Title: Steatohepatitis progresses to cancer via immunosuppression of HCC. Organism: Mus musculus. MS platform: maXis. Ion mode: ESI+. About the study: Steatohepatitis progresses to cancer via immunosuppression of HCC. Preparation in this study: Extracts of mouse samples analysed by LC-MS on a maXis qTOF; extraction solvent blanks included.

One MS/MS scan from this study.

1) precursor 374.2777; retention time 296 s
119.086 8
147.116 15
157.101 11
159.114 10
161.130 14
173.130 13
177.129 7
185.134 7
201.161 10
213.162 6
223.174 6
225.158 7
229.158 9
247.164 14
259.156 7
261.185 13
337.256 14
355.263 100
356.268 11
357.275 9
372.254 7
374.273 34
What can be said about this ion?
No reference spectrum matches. Formula candidates: C22H36N3O2+, score 0.57; C20H41NO3P+, score 0.09. If right, neutral C22H35N3O2, [M+H]+. Assuming C22H36N3O2+: fragment formulas: 261.185 C17H25O2+, 229.158 C16H21O+, 225.158 C12H21N2O2+, 213.162 C16H21+, 157.101 C12H13+, 147.116 C11H15+, 119.086 C9H11+.
